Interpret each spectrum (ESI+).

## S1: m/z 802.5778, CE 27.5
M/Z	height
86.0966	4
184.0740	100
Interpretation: Tentative composition C45H82NNaO7P+. Another ion of the same compound would help confirm this. The spectrum may be mixed. Retention time: 14.1 min.

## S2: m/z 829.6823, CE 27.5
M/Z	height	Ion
86.0964	4
88.0757	2
91.9481	3
91.9540	5
184.0740	100	C5H15NO4P+
185.0775	3
288.8687	2
374.3858	2
769.8116	3
779.3292	2
Interpretation: Tentative composition C47H94N2O7P+. Retention time: 14.1 min.

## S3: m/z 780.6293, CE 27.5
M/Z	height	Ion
57.0704	4
67.0546	14	C5H7+
69.0702	7	C5H9+
79.0545	5	C6H7+
81.0701	16	C6H9+
83.0857	5	C6H11+
85.1012	3
86.0968	4	C5H12N+
91.0546	5	C7H7+
91.9499	8
93.0702	13	C7H9+
95.0859	14	C7H11+
97.1020	3
105.0705	9	C8H9+
107.0859	9	C8H11+
109.1015	6	C8H13+
119.0861	8	C9H11+
121.1015	12	C9H13+
131.0859	4	C10H11+
133.1016	6	C10H13+
135.1173	4
146.9822	9
184.0739	81	C5H15NO4P+
294.3173	13	C20H40N+
307.3012	3
389.3062	100	C25H41O3+
392.2933	27
597.4897	5
Interpretation: Tentative composition C46H87NO6P+. Another ion of the same compound would help confirm this. The spectrum may be mixed. Retention time: 14.1 min.

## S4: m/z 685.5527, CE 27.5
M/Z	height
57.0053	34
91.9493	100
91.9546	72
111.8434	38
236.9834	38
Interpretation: Likely inorganic or metal-containing ion. Retention time: 14.1 min.

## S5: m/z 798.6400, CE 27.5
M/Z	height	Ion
59.0844	3
81.0521	3
86.0968	8	C5H12N+
91.9499	9
91.9550	3
146.9822	17
184.0741	100	C5H15NO4P+
247.7787	3
399.3509	3
615.5310	8
Interpretation: C46H89NO7P+; most likely C46H88NO7P as [M+H]+. No structure assigned. Class: Glycerophospholipids. A better scan would help confirm this. Retention time: 14.1 min.

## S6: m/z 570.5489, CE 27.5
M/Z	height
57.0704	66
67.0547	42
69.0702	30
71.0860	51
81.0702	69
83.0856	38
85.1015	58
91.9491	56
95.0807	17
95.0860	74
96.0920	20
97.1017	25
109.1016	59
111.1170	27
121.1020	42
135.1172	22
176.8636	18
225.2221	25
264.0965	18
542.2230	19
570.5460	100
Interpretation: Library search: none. Formula candidates: C35H72NO4+, score 0.23. Small ions: 135.1172 C10H15+, 121.1020 C9H13+, 111.1170 C8H15+, 109.1016 C8H13+, 97.1017 C7H13+, 95.0860 C7H11+, 85.1015 C6H13+, 83.0856 C6H11+, 81.0702 C6H9+, 71.0860 C5H11+, 69.0702 C5H9+, 67.0547 C5H7+, 57.0704 C4H9+. Retention time: 14.1 min.

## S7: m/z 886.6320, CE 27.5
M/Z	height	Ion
84.0317	22
91.9480	37
91.9542	71
146.9823	71	C2H5NaO4P+
416.6610	23
703.5602	100
Interpretation: C50H90NNaO8P+; most likely C50H90NO8P as [M+Na]+. No structure assigned. A better scan would help confirm this. Retention time: 14.1 min.

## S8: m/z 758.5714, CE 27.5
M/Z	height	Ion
86.0967	3
91.9541	2
184.0740	100	C5H15NO4P+
Interpretation: C42H81NO8P+; most likely C42H80NO8P as [M+H]+. No structure assigned. Class: Glycerophospholipids. Retention time: 14.2 min.

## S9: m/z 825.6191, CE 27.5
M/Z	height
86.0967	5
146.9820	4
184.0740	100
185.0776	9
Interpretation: Tentative composition C47H87NO8P+. The spectrum may be mixed. Retention time: 14.2 min.

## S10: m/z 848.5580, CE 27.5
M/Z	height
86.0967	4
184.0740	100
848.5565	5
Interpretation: Probably PC 38:4, C46H84NO8P, as [M+K]+. Another ion of the same compound would help confirm this. The spectrum may be mixed. Retention time: 14.2 min.

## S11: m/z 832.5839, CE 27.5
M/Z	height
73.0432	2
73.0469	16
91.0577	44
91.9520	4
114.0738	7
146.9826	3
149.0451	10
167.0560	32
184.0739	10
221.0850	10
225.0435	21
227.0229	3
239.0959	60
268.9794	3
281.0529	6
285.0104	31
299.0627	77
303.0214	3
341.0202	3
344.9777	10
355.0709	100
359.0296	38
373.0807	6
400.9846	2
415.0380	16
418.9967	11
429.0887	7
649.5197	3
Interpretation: Likely siloxane background ion. The spectrum may be mixed. Retention time: 14.2 min.

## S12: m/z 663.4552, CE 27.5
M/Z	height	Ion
55.9387	8
57.0704	8	C4H9+
91.9521	49
335.3321	12	C23H43O+
384.0461	12
412.6942	12
439.2059	19	C26H32O4P+
495.2693	100	C30H40O4P+
551.3273	45	C34H48O4P+
Interpretation: Likely Tris(2,4-di-tert-butylphenyl)phosphate, CC(C)(C)c1ccc(OP(=O)(Oc2ccc(C(C)(C)C)cc2C(C)(C)C)Oc2ccc(C(C)(C)C)cc2C(C)(C)C)c(C(C)(C)C)c1 or a close isomer (C42H63O4P, [M+H]+). Retention time: 14.2 min.
Possible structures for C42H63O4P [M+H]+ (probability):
0.37 Tris(2,4-di-tert-butylphenyl)phosphate, CC(C)(C)c1ccc(OP(=O)(Oc2ccc(C(C)(C)C)cc2C(C)(C)C)Oc2ccc(C(C)(C)C)cc2C(C)(C)C)c(C(C)(C)C)c1
0.04 tris(3,5-ditert-butylphenyl) phosphate, CC(C)(C)c1cc(OP(=O)(Oc2cc(C(C)(C)C)cc(C(C)(C)C)c2)Oc2cc(C(C)(C)C)cc(C(C)(C)C)c2)cc(C(C)(C)C)c1
0.59 something else

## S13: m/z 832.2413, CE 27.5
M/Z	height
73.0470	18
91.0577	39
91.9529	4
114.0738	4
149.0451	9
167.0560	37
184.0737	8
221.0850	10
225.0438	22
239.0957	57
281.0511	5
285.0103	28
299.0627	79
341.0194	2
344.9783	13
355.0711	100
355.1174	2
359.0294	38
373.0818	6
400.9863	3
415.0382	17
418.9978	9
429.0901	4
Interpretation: Likely siloxane background ion. Retention time: 14.3 min.

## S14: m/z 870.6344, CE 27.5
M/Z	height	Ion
71.0860	25	C5H11+
74.9003	10
85.1016	15	C6H13+
86.0965	58	C5H12N+
91.9517	52
113.1332	11	C8H17+
146.9824	100	C2H5NaO4P+
184.0742	32
321.7253	11
358.0392	13
394.1365	11
687.5709	81
811.5699	73	C47H81NaO7P+ (C3H9N lost)
Interpretation: Probably PC O-42:6, C50H90NO7P, as [M+Na]+. Another ion of the same compound would help confirm this. Retention time: 14.3 min.

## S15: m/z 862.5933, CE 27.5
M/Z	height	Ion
64.0330	6
66.0558	5
66.0599	6
71.0859	11	C5H11+
85.1014	9	C6H13+
86.0968	14	C5H12N+
91.9499	31
93.9301	8
105.1097	7
106.0127	7	C2H4NO4+
113.9681	7
120.9665	20
124.0372	8	C4H7NNaO2+
125.1080	6
146.9819	36	C2H5NaO4P+
184.0743	17
210.0644	8
222.0146	100	C4H10NNaO6P+
276.9082	8
466.4860	7
679.5638	32
716.1950	8
777.4350	8
Interpretation: Tentative composition C47H86NNaO9P+. Another ion of the same compound would help confirm this. Retention time: 14.3 min.

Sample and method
Source: Mus musculus
Mass spectrometer: Thermo Q Exactive Orbitrap
Study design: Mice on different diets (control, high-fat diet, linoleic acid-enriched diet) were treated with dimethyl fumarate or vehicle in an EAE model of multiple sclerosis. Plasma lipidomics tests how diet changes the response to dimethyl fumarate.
This injection: treatment: vehicle; material: blood plasma; medium: high-fat diet; chromatography: Reversed phase; Thermo Acclaim C30 (150 x 2.1mm,3um); diet: HFD
Project: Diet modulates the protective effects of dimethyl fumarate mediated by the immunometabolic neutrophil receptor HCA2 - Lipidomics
